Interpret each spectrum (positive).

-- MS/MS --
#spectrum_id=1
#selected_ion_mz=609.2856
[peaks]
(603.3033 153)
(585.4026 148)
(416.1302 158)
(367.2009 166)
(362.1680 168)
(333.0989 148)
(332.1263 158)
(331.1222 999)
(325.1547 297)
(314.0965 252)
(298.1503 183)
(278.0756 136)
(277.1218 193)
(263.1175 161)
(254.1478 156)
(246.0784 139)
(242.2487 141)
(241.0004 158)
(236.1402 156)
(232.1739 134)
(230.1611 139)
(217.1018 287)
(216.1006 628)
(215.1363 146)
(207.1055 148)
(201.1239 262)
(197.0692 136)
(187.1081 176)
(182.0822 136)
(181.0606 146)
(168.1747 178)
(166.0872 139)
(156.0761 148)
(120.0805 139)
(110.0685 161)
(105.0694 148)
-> Fragments with one fitting formula: 168.1747 C11H22N+, 156.0761 C6H10N3O2+, 120.0805 C8H10N+, 105.0694 C8H9+. No confident formula. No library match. Observed at 3.4 min.

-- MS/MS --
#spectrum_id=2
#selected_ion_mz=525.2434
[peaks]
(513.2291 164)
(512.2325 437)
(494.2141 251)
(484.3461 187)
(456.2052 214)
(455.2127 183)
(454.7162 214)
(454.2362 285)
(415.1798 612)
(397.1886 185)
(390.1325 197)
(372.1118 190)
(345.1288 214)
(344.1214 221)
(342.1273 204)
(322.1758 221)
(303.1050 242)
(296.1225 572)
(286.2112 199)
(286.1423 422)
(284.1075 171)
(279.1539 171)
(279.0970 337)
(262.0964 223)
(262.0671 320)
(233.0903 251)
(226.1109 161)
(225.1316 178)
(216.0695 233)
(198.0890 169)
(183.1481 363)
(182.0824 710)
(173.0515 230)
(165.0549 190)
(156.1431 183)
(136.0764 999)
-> Fragments with one fitting formula: 136.0764 C8H10NO+. Often a marker: 136.0764 (tyrosine immonium); isomers are possible. No confident formula. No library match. Observed at 3.4 min.

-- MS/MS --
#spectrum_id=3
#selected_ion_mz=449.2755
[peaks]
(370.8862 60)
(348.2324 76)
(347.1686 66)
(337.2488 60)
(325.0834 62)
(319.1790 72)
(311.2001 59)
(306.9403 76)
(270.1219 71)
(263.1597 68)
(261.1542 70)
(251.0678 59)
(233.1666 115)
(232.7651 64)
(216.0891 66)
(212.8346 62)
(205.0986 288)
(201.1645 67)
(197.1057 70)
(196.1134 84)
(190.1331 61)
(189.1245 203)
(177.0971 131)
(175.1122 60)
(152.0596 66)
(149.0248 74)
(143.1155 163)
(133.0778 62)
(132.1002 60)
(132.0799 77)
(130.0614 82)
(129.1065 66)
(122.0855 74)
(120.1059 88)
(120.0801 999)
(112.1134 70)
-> Fragments with one fitting formula: 132.0799 C9H10N+, 120.0801 C8H10N+. Often a marker: 120.0801 (phenylalanine immonium); isomers are possible. No confident formula. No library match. Observed at 3.9 min.

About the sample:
Source given for the study: Pseudomonas aeruginosa group
Mass spectrometer: maXis
Sample metadata: health: cystic fibrosis; material: sputum culture in artificial CF medium; setting: pH 5.5
Project: WinCF pH Experiments
Tags: cystic fibrosis
